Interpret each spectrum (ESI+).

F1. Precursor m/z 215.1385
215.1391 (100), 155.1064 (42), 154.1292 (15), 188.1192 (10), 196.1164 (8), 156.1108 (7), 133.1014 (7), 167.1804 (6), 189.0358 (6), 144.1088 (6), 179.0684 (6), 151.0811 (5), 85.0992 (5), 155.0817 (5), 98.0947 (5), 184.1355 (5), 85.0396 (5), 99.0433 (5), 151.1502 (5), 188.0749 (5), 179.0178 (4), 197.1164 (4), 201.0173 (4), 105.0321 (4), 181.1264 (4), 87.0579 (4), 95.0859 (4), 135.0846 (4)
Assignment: Tentative composition C10H19N2O3+. Retention 126 s.

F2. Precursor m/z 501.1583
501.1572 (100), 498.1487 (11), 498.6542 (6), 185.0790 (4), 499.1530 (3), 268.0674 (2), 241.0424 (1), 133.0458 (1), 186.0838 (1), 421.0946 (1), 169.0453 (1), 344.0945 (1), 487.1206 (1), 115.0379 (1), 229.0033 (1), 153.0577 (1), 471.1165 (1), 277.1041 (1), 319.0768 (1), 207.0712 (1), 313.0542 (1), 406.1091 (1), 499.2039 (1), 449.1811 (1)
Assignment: Tentative composition C20H30NaO13+. Retention 122 s.

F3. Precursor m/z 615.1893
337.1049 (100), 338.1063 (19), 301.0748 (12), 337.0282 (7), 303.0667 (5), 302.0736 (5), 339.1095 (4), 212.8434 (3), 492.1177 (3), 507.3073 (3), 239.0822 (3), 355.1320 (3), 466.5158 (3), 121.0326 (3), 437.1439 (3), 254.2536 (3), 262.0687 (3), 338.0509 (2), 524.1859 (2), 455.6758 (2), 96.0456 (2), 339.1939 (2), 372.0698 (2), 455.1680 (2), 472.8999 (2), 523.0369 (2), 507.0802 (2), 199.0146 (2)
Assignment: Unassigned. Retention 133 s.

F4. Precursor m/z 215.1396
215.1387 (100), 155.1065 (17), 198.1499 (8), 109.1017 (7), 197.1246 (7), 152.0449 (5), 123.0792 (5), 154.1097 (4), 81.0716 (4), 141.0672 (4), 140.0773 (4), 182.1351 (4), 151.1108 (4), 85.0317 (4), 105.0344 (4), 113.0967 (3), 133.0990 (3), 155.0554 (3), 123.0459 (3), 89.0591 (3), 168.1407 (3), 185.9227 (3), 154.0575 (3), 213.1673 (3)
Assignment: Small ions: 113.0967 C7H13O+, 109.1017 C8H13+, 89.0591 C4H9O2+. Retention 125 s.

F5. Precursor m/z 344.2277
163.0755 (100, C10H11O2+), 327.2017 (53, C14H31O8+), 105.0352 (24), 133.0835 (22), 164.0837 (12, C10H12O2+•), 328.2003 (9), 89.0605 (9, C4H9O2+), 177.1110 (8, C8H17O4+), 203.0663 (7), 248.0635 (7), 327.1612 (7), 126.0527 (6), 229.0639 (6), 243.1251 (5), 285.2101 (5), 143.1068 (5, C8H15O2+), 196.0286 (5), 285.0216 (5), 153.0481 (5), 187.1104 (5), 342.1346 (5), 99.0311 (5), 253.0623 (5), 308.9904 (5), 283.1686 (4), 300.1166 (4), 195.0862 (4), 321.0537 (4)
Assignment: [M+NH4]+ of C14H30O8; best candidate, uncertain: heptaethylene glycol, OCCOCCOCCOCCOCCOCCOCCO. A better scan would help confirm this. Confidence 0.52. Retention 128 s.
Possible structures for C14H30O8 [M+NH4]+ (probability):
- 0.52 heptaethylene glycol, OCCOCCOCCOCCOCCOCCOCCO
- 0.48 none of these

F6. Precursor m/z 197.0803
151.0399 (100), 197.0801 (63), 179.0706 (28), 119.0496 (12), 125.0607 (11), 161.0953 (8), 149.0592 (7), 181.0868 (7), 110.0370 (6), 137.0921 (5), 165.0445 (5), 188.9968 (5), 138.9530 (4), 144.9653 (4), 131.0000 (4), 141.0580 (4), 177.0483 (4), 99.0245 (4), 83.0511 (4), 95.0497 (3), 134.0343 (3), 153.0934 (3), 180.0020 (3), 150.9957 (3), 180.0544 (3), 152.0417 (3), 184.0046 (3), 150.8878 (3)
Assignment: Composition C10H13O4+; not identified further. A better scan would help confirm this. Retention 118 s.

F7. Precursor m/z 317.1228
149.0597 (100, C9H9O2+), 209.0811 (35, C11H13O4+), 105.0332 (17, C7H5O+), 150.0637 (15), 194.0579 (15, C10H10O4+•), 281.1004 (15, C14H17O6+), 197.0830 (12), 182.0585 (9), 167.0720 (8), 263.0913 (8, C14H15O5+), 227.0952 (7), 185.0803 (5, C9H13O4+), 282.1040 (5), 178.0625 (5), 235.0965 (4, C13H15O4+), 198.0822 (4), 251.0825 (4), 263.0675 (4), 179.0365 (3), 186.0840 (3), 192.0747 (3), 170.0569 (3), 317.1230 (3, precursor), 181.0847 (3), 153.0540 (3), 315.1803 (3), 195.0631 (3), 219.1016 (3)
Assignment: Tentative composition C14H21O8+. Possibly formed in the source. Confidence 0.84. Retention 124 s.

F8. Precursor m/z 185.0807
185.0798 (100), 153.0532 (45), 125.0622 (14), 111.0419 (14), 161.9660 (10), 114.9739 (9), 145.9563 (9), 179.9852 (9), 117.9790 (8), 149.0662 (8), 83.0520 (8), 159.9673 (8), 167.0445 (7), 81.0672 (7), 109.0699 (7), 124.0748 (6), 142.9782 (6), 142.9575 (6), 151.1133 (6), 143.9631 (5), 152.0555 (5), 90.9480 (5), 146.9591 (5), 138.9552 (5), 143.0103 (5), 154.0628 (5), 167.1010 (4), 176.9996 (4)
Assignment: Ion C9H13O4+, likely [M+H]+ of C9H12O4; structure open. Retention 113 s.

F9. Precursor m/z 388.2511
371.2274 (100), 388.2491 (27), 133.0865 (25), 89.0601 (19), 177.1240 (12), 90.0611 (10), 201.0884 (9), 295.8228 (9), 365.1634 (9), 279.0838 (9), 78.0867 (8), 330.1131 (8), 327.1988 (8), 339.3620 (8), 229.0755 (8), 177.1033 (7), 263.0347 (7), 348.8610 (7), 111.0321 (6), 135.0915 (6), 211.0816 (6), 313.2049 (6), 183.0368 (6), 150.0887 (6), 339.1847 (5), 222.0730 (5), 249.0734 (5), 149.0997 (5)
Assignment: Small ions: 135.0915 C8H11N2+, 133.0865 C6H13O3+, 89.0601 C4H9O2+. Retention 137 s.

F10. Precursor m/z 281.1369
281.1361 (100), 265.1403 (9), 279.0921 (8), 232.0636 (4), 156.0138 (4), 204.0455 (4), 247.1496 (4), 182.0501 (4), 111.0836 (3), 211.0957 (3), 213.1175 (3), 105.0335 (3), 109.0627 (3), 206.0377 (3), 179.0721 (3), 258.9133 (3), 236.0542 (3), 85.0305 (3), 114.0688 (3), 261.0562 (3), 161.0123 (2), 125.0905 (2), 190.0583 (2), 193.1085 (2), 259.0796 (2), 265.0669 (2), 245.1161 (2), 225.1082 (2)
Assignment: Tentative composition C15H21O5+. A better scan would help confirm this. Retention 139 s.

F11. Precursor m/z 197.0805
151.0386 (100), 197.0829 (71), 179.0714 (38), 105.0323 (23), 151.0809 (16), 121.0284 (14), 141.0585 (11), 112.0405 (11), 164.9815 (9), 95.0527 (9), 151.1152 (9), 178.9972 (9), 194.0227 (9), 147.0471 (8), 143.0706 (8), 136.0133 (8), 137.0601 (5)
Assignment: Precursor loses C2H6O to 151.0386. Small ions: 143.0706 C7H11O3+. Retention 117 s.

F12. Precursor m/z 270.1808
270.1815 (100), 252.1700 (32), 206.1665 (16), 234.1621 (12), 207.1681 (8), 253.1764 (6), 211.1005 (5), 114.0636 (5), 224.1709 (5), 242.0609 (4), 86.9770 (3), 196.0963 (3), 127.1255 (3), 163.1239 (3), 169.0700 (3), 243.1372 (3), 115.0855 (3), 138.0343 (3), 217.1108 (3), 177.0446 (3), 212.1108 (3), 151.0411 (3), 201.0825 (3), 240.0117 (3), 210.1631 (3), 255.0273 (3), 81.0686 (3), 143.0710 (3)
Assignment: Tentative composition C13H24N3O3+. Retention 138 s.

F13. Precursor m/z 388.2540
371.2267 (100, C16H35O9+), 133.0871 (31), 89.0603 (29, C4H9O2+ (*CCOCCO)), 372.2324 (22), 388.2538 (16, precursor), 221.1372 (12), 177.1154 (11, C11H15NO+•), 128.9119 (3), 328.1925 (3), 137.0593 (3), 327.2076 (2), 166.0478 (2), 299.0993 (2), 83.0563 (2), 132.1064 (2), 237.0682 (2), 325.0986 (2), 353.2221 (2)
Assignment: Likely Octaethylene glycol, OCCOCCOCCOCCOCCOCCOCCOCCO (C16H34O9, [M+NH4]+). A better scan would help confirm this. Confidence 0.78. Retention 137 s.
Possible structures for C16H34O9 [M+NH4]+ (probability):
- 0.78 Octaethylene glycol, OCCOCCOCCOCCOCCOCCOCCOCCO
- 0.22 none of these

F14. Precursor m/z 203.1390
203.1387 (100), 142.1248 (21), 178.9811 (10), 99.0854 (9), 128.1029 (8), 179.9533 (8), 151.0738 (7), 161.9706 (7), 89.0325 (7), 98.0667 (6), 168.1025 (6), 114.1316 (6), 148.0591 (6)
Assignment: Tentative composition C9H19N2O3+. A better scan would help confirm this. Retention 129 s.

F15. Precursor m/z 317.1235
149.0593 (100, C9H9O2+), 209.0809 (46, C11H13O4+), 197.0791 (38), 194.0573 (28, C10H10O4+•), 150.0619 (25), 227.0937 (21), 182.0574 (20, C9H10O4+•), 281.0991 (18), 263.0924 (16, C14H15O5+), 178.0650 (13), 167.0709 (12, C9H11O3+), 251.0886 (10), 105.0343 (8, C7H5O+), 205.0538 (8), 235.0949 (7, C13H15O4+), 166.0613 (6), 163.0409 (6), 192.0805 (5), 195.0630 (5), 152.0477 (5), 170.0590 (5), 220.0707 (5), 185.0814 (4, C9H13O4+), 102.0945 (4), 210.0863 (4), 299.1199 (4), 221.0748 (4), 177.0556 (4)
Assignment: Ion C14H21O8+, likely [M+H]+ of C14H20O8; structure open. A better scan would help confirm this. Confidence 0.78. Retention 122 s.

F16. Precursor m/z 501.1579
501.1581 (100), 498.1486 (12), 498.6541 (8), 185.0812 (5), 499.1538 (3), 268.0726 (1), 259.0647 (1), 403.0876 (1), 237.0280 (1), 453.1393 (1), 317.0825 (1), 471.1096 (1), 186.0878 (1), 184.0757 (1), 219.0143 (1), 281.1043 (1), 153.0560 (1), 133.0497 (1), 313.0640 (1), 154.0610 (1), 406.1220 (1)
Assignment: Tentative composition C20H30NaO13+. Retention 123 s.

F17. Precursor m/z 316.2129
149.0593 (100, C9H9O2+), 105.0338 (11, C7H5O+), 150.0645 (7), 102.0906 (7, C5H12NO+), 84.0803 (3)
Assignment: Tentative composition C16H30NO5+. A better scan would help confirm this. Confidence 0.77. Retention 115 s.

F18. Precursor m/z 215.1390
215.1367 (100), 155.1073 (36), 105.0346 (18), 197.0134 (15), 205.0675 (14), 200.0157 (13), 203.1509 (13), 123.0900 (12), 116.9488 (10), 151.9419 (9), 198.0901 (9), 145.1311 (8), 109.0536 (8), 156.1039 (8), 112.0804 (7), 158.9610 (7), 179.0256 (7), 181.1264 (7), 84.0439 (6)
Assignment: Small ions: 155.1073 C9H15O2+, 84.0439 C4H6NO+. Retention 127 s.

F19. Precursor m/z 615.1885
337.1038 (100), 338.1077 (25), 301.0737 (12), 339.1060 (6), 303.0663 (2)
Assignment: Unknown. Retention 132 s.

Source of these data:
Species: Homo sapiens
Instrument: maXis
Preparation in this study: Fecal extraction by standard SOP; Dionex UHPLC with Kinetex C18 column (50x2.1 mm), water/acetonitrile with 0.1% formic acid gradient, 13 min; Bruker maXis Impact HD qTOF, m/z 80-2000, data-dependent MS/MS.
Run details: material: feces
Dataset: Danone fermentation study
MassIVE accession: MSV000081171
